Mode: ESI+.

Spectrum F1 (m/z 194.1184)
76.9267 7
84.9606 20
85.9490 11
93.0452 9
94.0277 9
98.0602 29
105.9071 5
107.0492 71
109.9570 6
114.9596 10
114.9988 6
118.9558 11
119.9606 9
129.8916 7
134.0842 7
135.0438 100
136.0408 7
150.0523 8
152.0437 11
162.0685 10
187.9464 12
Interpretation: Tentative composition C11H16NO2+. (p = 0.60). Retention time: 1.5 min.
Assigned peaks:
- 135.0438 = C8H7O2+ (C3H9N lost)
- 107.0492 = C7H7O+ (C4H9NO lost)
- 98.0602 = C5H8NO+ (C6H8O lost)

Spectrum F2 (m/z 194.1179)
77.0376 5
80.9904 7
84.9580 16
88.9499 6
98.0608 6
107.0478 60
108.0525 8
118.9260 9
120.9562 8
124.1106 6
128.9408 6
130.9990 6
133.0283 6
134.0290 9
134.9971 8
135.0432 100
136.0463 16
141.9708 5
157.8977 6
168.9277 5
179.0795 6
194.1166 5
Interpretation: Composition C11H16NO2+; not identified further. This scan alone may not settle the call. (p = 0.97). Retention time: 2.2 min.
Assigned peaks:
- 194.1166 = C11H16NO2+ precursor
- 135.0432 = C8H7O2+ (C3H9N lost)
- 98.0608 = C5H8NO+ (C6H8O lost)
- 77.0376 = C6H5+

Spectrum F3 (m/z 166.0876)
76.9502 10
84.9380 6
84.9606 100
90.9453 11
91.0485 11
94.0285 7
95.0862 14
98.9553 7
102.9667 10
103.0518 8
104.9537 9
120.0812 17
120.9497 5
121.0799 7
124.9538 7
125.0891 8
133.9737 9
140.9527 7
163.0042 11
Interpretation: Precursor loses CH2O2 to 120.0812. Low-mass fragments fit 120.0812 C8H10N+, 95.0862 C7H11+. Commonly read as 120.0812 (phenylalanine immonium), though other structures fit. Retention time: 2.2 min.

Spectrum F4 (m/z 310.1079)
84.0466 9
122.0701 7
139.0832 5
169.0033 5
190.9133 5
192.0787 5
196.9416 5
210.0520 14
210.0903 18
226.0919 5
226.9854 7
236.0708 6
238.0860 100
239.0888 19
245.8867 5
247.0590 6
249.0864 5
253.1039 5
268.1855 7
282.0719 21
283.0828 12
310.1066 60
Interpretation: C18H16NO4+; most likely C18H15NO4 as [M+H]+. No structure assigned. (p = 0.80). Retention time: 2.5 min.
Assigned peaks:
- 310.1066 = C18H16NO4+ precursor
- 283.0828 = C16H13NO4+•
- 238.0860 = C15H12NO2+ (C3H4O2 lost)
- 236.0708 = C15H10NO2+ (C3H6O2 lost)
- 210.0903 = C14H12NO+

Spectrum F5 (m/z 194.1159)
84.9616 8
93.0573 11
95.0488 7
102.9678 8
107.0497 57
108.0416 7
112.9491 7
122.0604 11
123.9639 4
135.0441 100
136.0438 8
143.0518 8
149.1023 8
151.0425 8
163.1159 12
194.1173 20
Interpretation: Low-mass fragments fit 122.0604 C7H8NO+. Retention time: 2.7 min.

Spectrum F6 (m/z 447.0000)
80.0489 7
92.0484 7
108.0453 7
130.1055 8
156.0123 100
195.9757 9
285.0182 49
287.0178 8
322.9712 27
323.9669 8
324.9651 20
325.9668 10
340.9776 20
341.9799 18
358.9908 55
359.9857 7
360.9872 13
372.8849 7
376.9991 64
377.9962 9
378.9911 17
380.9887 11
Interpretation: Reads as metal adduct ion. (p = 0.53). Retention time: 2.9 min.

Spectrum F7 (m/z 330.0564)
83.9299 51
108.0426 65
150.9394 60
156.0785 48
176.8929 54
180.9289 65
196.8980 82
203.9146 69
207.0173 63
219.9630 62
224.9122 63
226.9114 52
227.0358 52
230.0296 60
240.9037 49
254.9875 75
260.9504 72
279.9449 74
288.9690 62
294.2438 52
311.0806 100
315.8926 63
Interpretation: Reads as inorganic or metal-containing ion. (p = 0.65). Retention time: 3.4 min.

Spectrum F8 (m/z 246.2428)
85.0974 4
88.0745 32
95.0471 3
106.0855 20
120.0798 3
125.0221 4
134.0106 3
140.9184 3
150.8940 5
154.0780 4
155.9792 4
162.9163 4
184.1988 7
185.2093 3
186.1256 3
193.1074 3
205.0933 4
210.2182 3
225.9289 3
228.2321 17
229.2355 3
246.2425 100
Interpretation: C14H32NO2+; most likely C14H31NO2 as [M+H]+. No structure assigned. Retention time: 3.6 min.

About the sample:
Acquired on: maXis
Sample: run type: pooled QC; method: polar C18 reverse phase, positive ESI, maXis Q-ToF
Title: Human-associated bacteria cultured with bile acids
